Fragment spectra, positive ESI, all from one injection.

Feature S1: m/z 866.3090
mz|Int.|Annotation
107.0495|999|C7H7O+
121.0286|770|C7H5O2+
127.0392|42|C6H7O3+
139.0390|255|C7H7O3+
145.0498|41|C6H9O4+
177.0546|24|
265.0708|202|C13H13O6+
283.0811|899|C13H15O7+
Assignment: Ion formula probably C40H52NO20+. Another ion of the same compound would help confirm this. RT 298 s.

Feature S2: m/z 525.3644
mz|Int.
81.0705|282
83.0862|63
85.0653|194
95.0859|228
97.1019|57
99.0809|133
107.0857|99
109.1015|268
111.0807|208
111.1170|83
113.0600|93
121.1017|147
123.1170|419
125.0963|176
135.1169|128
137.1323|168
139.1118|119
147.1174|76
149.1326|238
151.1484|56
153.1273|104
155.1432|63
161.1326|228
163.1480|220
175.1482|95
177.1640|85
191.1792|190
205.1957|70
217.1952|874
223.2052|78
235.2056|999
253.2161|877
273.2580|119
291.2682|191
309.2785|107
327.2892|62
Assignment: By mass alone: 163.1480 C12H19+, 161.1326 C12H17+, 155.1432 C10H19O+, 151.1484 C11H19+, 149.1326 C11H17+, 147.1174 C11H15+, 137.1323 C10H17+, 135.1169 C10H15+, 125.0963 C8H13O+, 123.1170 C9H15+, 121.1017 C9H13+, 113.0600 C6H9O2+, 111.1170 C8H15+, 111.0807 C7H11O+, 109.1015 C8H13+, 107.0857 C8H11+, 99.0809 C6H11O+, 97.1019 C7H13+, 95.0859 C7H11+, 85.0653 C5H9O+, 83.0862 C6H11+, 81.0705 C6H9+. Ranked ion formulas (unconfirmed): C26H53O10+ (score 0.48, explains 96%); C27H49N4O6+ (score 0.22, explains 100%). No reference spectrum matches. RT 299 s.

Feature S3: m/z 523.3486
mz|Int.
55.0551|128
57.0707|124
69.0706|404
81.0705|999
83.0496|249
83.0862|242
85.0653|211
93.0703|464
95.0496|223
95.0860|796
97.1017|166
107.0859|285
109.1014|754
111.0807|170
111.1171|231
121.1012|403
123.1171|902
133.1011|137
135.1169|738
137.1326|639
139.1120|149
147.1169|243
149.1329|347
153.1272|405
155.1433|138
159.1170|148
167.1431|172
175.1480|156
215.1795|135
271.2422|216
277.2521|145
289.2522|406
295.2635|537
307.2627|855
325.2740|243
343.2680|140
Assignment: By mass alone: 159.1170 C12H15+, 155.1433 C10H19O+, 149.1329 C11H17+, 147.1169 C11H15+, 139.1120 C9H15O+, 137.1326 C10H17+, 135.1169 C10H15+, 133.1011 C10H13+, 123.1171 C9H15+, 121.1012 C9H13+, 111.1171 C8H15+, 111.0807 C7H11O+, 109.1014 C8H13+, 107.0859 C8H11+, 97.1017 C7H13+, 95.0860 C7H11+, 95.0496 C6H7O+, 93.0703 C7H9+, 85.0653 C5H9O+, 83.0862 C6H11+, 83.0496 C5H7O+, 81.0705 C6H9+, 69.0706 C5H9+, 57.0707 C4H9+, 55.0551 C4H7+. Ranked ion formulas (unconfirmed): C27H47N4O6+ (score 0.20, explains 100%). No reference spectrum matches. RT 292 s.

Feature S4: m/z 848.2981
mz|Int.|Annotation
107.0495|924|C7H7O+
120.0446|77|C7H6NO+
124.0395|89|C6H6NO2+
250.0707|49|C12H12NO5+
268.0815|999|C12H14NO6+
282.0967|40|C13H16NO6+
287.0542|24|
374.1234|640|
580.2004|21|
Assignment: Ion formula probably C38H51NNaO19+. Another ion of the same compound would help confirm this. RT 296 s.

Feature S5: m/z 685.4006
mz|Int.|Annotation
69.0706|162|C5H9+
81.0705|532|C6H9+
83.0497|170|C5H7O+
83.0863|104|C6H11+
93.0704|173|C7H9+
95.0499|139|C6H7O+
95.0860|400|C7H11+
107.0861|170|C8H11+
109.1014|387|C8H13+
111.0809|86|C7H11O+
111.1175|106|C8H15+
121.1014|256|C9H13+
123.1170|479|C9H15+
135.1169|379|C10H15+
137.1325|386|C10H17+
139.1125|86|C9H15O+
147.1172|121|C11H15+
149.1324|230|C11H17+
153.1274|290|C10H17O+
155.1433|91|C10H19O+
159.1172|102|C12H15+
161.1333|90|C12H17+
163.1489|120|C12H19+
165.1277|94|C11H17O+
167.1437|117|C11H19O+
181.1229|95|C11H17O2+
209.1907|88|C14H25O+
271.2432|133|C20H31+
277.2533|129|C19H33O+
289.2530|441|C20H33O+
295.2631|489|C19H35O2+
307.2630|999|C20H35O2+
313.2740|93|C19H37O3+
325.2736|493|C20H37O3+
361.2961|125|C20H41O5+
507.2922|165|
Assignment: C32H61O15+; most likely C32H60O15 as [M+H]+. No structure assigned. RT 292 s.

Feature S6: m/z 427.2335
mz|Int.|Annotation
55.0550|55|C4H7+
69.0342|32|
83.0497|78|C5H7O+
85.0290|191|C4H5O2+
95.0497|54|C6H7O+
95.0860|26|
97.0288|46|C5H5O2+
101.0601|152|C5H9O2+
109.0652|21|
109.1014|43|C8H13+
121.1014|26|
123.1171|26|
127.0390|75|C6H7O3+
135.1167|52|C10H15+
145.0495|71|C6H9O4+
145.1010|27|
147.1171|34|
159.0804|23|
161.1326|21|
163.1115|46|C11H15O+
165.1275|665|C11H17O+
171.1169|22|
177.0909|49|C11H13O2+
187.1485|35|
189.1276|42|C13H17O+
191.1065|57|C12H15O2+
205.1586|78|C14H21O+
229.1593|59|C16H21O+ (loss of C6H14O7)
247.1693|470|C16H23O2+ (loss of C6H12O6)
265.1798|999|C16H25O3+ (loss of C6H10O5)
427.2369|102|C22H35O8+ precursor
Assignment: C22H35O8+; most likely C22H34O8 as [M+H]+. No structure assigned. RT 295 s.

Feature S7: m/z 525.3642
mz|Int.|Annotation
67.0550|39|
69.0708|45|C5H9+
81.0705|180|C6H9+
83.0862|64|C6H11+
85.0654|999|C5H9O+
95.0860|186|C7H11+
97.1019|48|C7H13+
99.0809|102|C6H11O+
107.0859|64|C8H11+
109.1015|199|C8H13+
111.1169|63|C8H15+
121.1015|61|C9H13+
123.1170|226|C9H15+
125.0963|219|C8H13O+
125.1328|39|
127.1120|45|C8H15O+
135.1169|101|C10H15+
137.1326|192|C10H17+
139.1119|41|C9H15O+
149.1325|225|C11H17+
151.1481|72|C11H19+
153.1275|75|C10H17O+
163.1481|148|C12H19+
167.1430|67|C11H19O+
171.1382|136|C10H19O2+
177.1637|68|C13H21+
191.1793|51|C14H23+
217.1964|52|C16H25+
235.2060|39|
273.2581|83|C20H33+
279.2684|298|C19H35O+
291.2681|417|
297.2791|226|C19H37O2+
309.2786|563|
327.2890|255|C20H39O3+ (loss of C6H14O7)
345.3009|144|C20H41O4+ (loss of C6H12O6)
Assignment: C26H53O10+; most likely C26H52O10 as [M+H]+. No structure assigned. This scan alone may not settle the call. RT 293 s.

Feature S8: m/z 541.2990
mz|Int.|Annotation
107.0496|7|C7H7O+
110.8504|6|
134.8251|5|
141.0523|23|C5H10NaO3+
165.0913|6|C10H13O2+
203.0526|129|C6H12NaO6+
225.1109|10|C10H18NaO4+
294.0437|6|
311.8966|6|
337.9711|6|
361.2345|108|C20H34NaO4+ (loss of C6H12O6)
363.2505|74|C20H36NaO4+ (loss of C6H10O6)
423.2328|8|
541.2983|999|C26H46NaO10+ precursor
Assignment: C26H46NaO10+; most likely C26H46O10 as [M+Na]+. No structure assigned. RT 292 s.

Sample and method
Sample origin: Vanilla planifolia
Instrument: Orbitrap Fusion
Sample: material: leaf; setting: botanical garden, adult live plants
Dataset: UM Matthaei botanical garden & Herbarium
